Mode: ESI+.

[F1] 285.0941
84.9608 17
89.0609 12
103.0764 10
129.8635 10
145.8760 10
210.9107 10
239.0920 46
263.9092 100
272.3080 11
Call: Fragments with one fitting formula: 103.0764 C5H11O2+, 89.0609 C4H9O2+. No confident formula. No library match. Eluted at 0.6 min.

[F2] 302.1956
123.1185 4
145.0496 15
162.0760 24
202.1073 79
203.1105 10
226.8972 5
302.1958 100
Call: [M+H]+ of C15H27NO5, probably CC1(C)CC(O)CC(C)(C)N1CCOC(=O)CCC(=O)O. Eluted at 0.6 min.
Candidates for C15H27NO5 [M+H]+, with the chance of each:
CC1(C)CC(O)CC(C)(C)N1CCOC(=O)CCC(=O)O 72%
something else 28%

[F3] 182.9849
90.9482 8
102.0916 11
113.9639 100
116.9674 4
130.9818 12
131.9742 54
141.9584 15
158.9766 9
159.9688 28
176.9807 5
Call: Likely inorganic or metal-containing ion. Eluted at 0.6 min.

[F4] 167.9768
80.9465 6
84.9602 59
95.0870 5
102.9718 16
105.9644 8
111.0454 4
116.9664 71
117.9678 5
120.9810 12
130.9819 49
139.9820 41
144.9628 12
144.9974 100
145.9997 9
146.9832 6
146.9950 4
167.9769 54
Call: Likely inorganic or metal-containing ion. Eluted at 0.7 min.

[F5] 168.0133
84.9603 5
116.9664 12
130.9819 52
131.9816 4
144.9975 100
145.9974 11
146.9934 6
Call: Likely inorganic or metal-containing ion. A better scan would help confirm this. Eluted at 0.5 min.

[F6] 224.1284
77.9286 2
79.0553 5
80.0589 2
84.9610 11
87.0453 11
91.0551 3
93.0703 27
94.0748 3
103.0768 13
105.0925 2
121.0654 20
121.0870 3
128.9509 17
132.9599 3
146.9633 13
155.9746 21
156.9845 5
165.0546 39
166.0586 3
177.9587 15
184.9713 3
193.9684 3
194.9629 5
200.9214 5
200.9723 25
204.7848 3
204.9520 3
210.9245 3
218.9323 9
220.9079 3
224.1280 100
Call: Mass differences fit C3H9N to 165.0546. Ion formula C12H18NO3+; adduct and structure open. A better scan would help confirm this. Eluted at 0.4 min.

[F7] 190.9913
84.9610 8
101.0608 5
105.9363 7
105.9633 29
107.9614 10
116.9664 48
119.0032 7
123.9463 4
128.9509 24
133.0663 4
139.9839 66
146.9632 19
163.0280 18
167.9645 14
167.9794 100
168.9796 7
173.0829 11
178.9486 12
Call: Likely inorganic or metal-containing ion. Eluted at 0.6 min.

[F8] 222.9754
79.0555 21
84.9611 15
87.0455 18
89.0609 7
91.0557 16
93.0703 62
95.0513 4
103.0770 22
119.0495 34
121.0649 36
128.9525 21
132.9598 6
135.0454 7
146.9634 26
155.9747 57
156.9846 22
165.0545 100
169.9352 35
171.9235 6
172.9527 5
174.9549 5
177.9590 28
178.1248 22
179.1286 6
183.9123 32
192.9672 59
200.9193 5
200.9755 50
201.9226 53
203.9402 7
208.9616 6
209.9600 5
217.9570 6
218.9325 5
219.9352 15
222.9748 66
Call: Likely inorganic or metal-containing ion. Eluted at 0.4 min.

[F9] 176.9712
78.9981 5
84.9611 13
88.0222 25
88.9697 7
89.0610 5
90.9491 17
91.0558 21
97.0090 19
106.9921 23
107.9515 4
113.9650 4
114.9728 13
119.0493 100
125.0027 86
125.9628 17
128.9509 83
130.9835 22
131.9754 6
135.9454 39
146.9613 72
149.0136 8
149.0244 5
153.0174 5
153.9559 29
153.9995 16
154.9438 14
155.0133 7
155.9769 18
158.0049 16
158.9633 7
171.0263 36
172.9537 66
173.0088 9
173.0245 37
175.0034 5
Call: Likely iron adduct ion: FeC3H7NO4+. A better scan would help confirm this. Eluted at 0.5 min.

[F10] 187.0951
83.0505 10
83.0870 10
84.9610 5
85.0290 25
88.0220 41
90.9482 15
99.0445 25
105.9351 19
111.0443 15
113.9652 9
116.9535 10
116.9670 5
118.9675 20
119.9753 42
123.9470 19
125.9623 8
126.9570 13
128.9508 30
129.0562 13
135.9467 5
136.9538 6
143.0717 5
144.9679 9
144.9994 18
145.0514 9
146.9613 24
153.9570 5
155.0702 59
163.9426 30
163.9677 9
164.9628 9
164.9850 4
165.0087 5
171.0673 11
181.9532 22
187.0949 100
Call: Mass differences fit CH4O to 155.0702. Fragments with one fitting formula: 143.0717 C7H11O3+, 85.0290 C4H5O2+. No confident formula. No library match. Eluted at 0.4 min.

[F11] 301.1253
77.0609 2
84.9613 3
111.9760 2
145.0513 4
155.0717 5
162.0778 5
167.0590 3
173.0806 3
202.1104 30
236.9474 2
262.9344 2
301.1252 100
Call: Fragments with one fitting formula: 77.0609 C3H9O2+. No confident formula. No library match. Eluted at 0.5 min.

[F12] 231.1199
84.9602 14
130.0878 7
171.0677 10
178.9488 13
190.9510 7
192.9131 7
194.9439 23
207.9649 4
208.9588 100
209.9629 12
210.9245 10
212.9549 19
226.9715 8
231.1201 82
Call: Ion formula probably C9H20NaO5+. This ion alone may not settle the call. Much of the strong signal is not assigned to this ion. Eluted at 0.5 min.

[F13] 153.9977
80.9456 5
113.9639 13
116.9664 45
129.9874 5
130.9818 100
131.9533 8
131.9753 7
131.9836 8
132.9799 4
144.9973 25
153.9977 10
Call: Likely inorganic or metal-containing ion. Eluted at 0.5 min.

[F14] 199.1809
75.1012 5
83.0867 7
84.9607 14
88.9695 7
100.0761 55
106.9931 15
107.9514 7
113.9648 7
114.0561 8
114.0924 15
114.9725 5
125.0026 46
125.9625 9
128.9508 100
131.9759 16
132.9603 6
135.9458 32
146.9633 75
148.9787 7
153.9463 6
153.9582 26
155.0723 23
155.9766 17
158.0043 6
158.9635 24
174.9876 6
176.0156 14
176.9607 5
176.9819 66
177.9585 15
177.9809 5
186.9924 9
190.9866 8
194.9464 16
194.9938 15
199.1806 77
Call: Ion formula probably C11H23N2O+. This spectrum alone may not be enough to confirm it. Much of the strong signal is not assigned to this ion. Eluted at 0.5 min.

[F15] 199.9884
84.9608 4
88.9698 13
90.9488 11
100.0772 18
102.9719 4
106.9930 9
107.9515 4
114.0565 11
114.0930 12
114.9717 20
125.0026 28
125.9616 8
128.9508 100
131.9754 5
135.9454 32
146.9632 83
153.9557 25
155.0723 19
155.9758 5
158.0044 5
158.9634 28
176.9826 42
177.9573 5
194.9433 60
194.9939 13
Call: Likely inorganic or metal-containing ion. A better scan would help confirm this. Eluted at 0.6 min.

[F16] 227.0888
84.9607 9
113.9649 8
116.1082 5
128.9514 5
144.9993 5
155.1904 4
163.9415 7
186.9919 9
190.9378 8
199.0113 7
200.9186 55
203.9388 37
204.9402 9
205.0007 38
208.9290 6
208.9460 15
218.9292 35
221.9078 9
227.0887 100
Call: Likely inorganic or metal-containing ion. A better scan would help confirm this. Eluted at 0.5 min.

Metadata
Source: Homo sapiens
Mass spectrometer: Q Exactive
Study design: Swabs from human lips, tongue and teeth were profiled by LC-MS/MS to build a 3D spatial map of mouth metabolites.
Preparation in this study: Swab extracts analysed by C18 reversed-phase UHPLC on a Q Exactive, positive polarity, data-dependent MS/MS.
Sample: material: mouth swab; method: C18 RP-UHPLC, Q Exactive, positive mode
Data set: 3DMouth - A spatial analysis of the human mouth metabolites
Tags: Human, Swab, Mouth, Teeth
Accession: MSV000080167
